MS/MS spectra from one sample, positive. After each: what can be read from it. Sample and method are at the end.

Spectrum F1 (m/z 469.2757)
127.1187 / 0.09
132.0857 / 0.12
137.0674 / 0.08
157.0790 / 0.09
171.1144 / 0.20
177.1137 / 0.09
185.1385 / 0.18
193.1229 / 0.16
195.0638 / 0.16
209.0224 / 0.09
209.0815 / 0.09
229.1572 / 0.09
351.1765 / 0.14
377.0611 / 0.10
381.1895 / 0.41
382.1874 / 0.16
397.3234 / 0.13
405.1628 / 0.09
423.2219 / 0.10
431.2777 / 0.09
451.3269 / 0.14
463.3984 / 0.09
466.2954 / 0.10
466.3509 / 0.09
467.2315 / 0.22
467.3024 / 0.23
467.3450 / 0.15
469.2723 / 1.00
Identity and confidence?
Unknown. RT 4.5 min.

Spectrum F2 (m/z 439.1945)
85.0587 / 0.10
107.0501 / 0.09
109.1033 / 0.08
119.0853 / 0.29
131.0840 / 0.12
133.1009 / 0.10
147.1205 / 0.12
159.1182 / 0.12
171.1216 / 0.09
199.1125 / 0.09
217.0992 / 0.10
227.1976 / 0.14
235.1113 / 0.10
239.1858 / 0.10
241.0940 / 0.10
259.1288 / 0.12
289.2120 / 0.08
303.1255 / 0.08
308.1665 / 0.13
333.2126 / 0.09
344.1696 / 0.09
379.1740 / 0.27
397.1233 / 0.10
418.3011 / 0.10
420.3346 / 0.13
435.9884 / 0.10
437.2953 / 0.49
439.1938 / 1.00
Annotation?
The ion is C20H32NaO9+. A better scan would help confirm this. RT 4.5 min.

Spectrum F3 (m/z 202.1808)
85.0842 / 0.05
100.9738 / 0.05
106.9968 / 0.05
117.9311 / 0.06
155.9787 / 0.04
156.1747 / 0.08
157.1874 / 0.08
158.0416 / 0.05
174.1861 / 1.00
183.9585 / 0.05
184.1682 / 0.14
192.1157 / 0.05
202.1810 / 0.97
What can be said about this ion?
Likely formula C11H23NO2 ([M+H]+, ion C11H24NO2+). A better scan would help confirm this. (p = 0.88). RT 4.3 min.
Peak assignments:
156.1747 C10H22N+ (CH2O2 lost)
174.1861 C10H24NO+ (CO lost)
202.1810 precursor

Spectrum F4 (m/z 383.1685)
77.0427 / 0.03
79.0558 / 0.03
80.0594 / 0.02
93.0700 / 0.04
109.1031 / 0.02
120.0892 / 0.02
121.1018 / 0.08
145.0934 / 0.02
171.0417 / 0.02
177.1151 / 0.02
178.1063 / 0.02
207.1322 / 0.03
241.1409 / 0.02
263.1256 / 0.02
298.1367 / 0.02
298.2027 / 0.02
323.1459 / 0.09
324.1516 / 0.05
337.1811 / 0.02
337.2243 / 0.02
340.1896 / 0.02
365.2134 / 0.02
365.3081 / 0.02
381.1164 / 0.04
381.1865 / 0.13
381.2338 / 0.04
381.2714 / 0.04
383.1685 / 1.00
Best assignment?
Best ion formula, uncertain: C17H28NaO8+. RT 4.5 min.

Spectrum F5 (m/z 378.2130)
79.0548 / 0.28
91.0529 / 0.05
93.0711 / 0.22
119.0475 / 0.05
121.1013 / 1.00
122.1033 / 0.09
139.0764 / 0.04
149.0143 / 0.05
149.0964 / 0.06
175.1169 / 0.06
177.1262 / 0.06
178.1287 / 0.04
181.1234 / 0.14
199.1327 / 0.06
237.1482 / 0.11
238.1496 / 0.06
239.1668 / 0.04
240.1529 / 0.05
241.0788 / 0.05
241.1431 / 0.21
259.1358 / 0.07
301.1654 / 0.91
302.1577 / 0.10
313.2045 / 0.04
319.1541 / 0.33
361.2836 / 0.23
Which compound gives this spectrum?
Best ion formula, uncertain: C17H32NO8+. (p = 0.61). RT 4.5 min.
Peak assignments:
79.0548 C6H7+
93.0711 C7H9+
121.1013 C9H13+
139.0764 C8H11O2+
149.0964 C10H13O+
181.1234 C11H17O2+
199.1327 C11H19O3+
237.1482 C14H21O3+
241.1431 C13H21O4+
301.1654 C15H25O6+ (C2H7NO2 lost)

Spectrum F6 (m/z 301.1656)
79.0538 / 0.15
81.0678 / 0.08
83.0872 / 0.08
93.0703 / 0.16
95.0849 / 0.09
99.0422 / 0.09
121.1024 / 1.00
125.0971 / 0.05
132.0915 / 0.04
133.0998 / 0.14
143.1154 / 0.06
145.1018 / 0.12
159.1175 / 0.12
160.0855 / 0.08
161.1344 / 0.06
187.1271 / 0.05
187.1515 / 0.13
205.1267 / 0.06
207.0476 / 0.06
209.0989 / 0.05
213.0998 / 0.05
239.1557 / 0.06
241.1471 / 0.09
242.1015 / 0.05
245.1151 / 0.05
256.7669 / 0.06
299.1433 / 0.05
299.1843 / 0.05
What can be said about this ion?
Best ion formula, uncertain: C15H25O6+. A better scan would help confirm this. (p = 0.89). RT 4.5 min.
Peak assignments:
79.0538 C6H7+
93.0703 C7H9+
95.0849 C7H11+
121.1024 C9H13+
125.0971 C8H13O+
145.1018 C11H13+
159.1175 C12H15+

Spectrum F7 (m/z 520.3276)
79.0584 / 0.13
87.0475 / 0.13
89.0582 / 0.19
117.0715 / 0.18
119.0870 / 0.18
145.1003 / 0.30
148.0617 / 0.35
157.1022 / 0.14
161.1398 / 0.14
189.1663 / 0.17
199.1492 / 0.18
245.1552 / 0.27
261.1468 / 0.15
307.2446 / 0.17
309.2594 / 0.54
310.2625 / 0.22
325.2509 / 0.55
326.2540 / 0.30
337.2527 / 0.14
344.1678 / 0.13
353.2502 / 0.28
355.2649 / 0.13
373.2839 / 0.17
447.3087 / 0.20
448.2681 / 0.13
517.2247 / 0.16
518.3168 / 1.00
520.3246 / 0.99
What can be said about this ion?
Fragments with one fitting formula: 161.1398 C6H17N4O+, 148.0617 C6H6N5+. RT 4.4 min.

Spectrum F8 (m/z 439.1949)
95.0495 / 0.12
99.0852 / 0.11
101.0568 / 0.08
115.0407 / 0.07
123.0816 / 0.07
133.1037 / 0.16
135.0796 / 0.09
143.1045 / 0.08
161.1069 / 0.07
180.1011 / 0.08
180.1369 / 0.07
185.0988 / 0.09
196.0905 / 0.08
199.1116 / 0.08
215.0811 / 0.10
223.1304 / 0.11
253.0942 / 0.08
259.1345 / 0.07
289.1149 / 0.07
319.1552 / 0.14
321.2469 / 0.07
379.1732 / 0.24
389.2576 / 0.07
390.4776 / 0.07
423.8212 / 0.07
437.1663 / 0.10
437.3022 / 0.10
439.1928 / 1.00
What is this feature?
The ion is C20H32NaO9+. A better scan would help confirm this. RT 4.5 min.

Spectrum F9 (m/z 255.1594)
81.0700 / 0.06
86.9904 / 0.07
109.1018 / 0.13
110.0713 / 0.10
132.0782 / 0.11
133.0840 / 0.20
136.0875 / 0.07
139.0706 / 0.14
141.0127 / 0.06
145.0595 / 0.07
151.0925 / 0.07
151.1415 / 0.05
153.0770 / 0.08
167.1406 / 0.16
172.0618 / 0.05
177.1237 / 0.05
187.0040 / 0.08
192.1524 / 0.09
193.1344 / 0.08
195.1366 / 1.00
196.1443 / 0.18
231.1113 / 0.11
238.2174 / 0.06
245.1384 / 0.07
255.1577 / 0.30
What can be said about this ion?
Best ion formula, uncertain: C14H23O4+. A better scan would help confirm this. RT 4.4 min.

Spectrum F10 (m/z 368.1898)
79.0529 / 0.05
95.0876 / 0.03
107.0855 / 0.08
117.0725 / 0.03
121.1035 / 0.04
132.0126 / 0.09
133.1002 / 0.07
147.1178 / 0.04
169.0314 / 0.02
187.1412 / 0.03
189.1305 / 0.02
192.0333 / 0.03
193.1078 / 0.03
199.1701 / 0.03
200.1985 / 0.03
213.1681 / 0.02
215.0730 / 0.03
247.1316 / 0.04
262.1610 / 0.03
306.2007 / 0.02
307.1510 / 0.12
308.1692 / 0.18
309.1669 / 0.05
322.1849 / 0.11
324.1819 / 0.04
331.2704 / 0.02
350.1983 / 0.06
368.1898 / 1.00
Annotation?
The ion is C19H30NO4S+. A better scan would help confirm this. RT 4.4 min.

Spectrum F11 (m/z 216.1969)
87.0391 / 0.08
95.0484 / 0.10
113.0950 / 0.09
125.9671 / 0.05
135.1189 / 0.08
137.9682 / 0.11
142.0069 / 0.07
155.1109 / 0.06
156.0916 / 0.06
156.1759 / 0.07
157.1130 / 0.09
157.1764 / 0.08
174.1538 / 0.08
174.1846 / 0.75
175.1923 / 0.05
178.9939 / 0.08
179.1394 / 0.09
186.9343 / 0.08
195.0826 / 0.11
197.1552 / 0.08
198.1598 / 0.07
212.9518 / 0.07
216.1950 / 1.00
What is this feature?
Likely formula C12H25NO2 ([M+H]+, ion C12H26NO2+). A better scan would help confirm this. (p = 0.77). RT 4.4 min.
Peak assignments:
95.0484 C6H7O+
156.1759 C10H22N+ (C2H4O2 lost)
174.1846 C10H24NO+ (C2H2O lost)
216.1950 precursor

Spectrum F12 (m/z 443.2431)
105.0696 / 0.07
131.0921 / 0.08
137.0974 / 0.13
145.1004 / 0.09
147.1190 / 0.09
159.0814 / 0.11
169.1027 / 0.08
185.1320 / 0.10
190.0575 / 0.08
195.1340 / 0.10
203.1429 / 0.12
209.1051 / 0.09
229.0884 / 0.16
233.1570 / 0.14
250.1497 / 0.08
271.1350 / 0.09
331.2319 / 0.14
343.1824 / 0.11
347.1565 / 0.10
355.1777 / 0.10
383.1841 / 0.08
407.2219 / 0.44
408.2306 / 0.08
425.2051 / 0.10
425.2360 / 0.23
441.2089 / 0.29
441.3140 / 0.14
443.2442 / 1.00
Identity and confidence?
The ion is C26H35O6+. RT 4.5 min.

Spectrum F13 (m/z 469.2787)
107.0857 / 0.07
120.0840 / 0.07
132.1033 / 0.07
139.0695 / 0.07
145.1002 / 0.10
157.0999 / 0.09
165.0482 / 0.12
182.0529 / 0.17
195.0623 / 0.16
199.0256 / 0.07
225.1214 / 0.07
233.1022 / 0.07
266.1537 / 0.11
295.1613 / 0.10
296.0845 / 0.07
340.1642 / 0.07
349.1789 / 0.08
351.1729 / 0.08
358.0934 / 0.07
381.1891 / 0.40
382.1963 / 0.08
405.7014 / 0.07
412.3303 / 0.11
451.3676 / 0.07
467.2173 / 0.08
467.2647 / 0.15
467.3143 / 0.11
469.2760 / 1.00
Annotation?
Fragments with one fitting formula: 107.0857 C8H11+. RT 4.5 min.

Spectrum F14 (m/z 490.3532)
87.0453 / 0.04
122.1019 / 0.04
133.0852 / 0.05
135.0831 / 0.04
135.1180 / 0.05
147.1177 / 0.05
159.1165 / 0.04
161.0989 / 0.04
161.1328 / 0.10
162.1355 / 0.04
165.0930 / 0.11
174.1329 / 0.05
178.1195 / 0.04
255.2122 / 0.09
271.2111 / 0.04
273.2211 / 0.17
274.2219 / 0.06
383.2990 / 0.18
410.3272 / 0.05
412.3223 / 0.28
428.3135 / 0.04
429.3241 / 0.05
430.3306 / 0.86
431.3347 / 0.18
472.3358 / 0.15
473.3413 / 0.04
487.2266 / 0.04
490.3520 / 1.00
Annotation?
Likely formula C29H47NO5 ([M+H]+, ion C29H48NO5+). RT 4.4 min.

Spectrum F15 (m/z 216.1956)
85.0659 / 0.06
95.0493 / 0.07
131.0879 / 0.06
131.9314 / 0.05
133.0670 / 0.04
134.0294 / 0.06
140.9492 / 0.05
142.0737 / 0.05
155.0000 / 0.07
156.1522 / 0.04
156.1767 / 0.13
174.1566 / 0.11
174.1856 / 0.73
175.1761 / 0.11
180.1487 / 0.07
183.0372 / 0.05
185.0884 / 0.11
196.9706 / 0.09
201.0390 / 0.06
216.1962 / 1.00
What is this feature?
Likely formula C12H25NO2 ([M+H]+, ion C12H26NO2+). A better scan would help confirm this. (p = 0.90). RT 4.4 min.
Peak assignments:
85.0659 C5H9O+
95.0493 C6H7O+
174.1856 C10H24NO+ (C2H2O lost)
216.1962 precursor

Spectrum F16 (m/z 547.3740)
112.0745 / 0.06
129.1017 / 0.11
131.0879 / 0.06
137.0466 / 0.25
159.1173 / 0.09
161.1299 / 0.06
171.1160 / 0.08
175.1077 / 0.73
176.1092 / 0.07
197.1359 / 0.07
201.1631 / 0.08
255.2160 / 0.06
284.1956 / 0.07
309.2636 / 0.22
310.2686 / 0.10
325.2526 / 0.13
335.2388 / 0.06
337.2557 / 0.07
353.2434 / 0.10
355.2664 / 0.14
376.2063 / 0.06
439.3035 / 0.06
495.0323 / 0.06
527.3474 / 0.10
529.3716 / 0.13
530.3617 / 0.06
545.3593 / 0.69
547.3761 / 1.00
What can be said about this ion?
Fragments with one fitting formula: 159.1173 C12H15+, 137.0466 C5H5N4O+. RT 4.3 min.

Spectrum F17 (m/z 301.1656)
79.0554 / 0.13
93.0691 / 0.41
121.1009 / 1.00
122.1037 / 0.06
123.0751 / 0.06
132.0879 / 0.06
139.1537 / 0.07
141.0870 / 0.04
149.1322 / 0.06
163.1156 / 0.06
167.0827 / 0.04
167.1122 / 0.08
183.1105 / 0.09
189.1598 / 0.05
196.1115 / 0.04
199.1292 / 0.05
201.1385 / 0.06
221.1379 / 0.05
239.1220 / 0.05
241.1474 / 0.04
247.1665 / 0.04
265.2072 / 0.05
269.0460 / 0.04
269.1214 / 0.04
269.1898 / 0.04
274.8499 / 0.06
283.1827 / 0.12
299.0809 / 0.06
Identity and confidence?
Best ion formula, uncertain: C15H25O6+. (p = 0.57). RT 4.5 min.
Peak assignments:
93.0691 C7H9+
121.1009 C9H13+
149.1322 C11H17+
221.1379 C10H21O5+ (C5H4O lost)

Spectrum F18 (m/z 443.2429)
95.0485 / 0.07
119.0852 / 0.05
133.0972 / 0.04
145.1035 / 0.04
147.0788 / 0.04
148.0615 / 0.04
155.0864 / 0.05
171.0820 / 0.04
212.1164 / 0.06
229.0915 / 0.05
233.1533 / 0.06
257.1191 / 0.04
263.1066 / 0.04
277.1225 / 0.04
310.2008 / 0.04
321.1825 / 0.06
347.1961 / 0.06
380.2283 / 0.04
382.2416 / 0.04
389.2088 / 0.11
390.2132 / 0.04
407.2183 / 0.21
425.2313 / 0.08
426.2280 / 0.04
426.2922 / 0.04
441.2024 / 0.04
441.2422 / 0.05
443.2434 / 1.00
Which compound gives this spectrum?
The ion is C26H35O6+. A better scan would help confirm this. RT 4.5 min.

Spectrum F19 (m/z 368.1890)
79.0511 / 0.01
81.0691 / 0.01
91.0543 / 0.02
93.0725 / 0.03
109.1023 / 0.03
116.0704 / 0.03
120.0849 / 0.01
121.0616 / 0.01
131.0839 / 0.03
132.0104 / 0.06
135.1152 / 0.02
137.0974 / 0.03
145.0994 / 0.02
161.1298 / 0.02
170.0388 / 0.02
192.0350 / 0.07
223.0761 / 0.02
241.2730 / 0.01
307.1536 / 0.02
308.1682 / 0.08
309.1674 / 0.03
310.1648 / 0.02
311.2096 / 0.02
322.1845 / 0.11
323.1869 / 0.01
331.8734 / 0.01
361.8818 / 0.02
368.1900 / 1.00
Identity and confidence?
The ion is C19H30NO4S+. A better scan would help confirm this. RT 4.4 min.

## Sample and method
Species: Homo sapiens
MS platform: maXis impact HD
Study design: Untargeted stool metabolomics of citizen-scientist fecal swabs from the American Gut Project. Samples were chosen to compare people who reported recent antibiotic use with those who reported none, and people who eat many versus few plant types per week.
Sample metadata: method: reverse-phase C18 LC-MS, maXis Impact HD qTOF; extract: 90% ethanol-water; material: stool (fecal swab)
Dataset: American Gut Phase 1 - Metabolomics
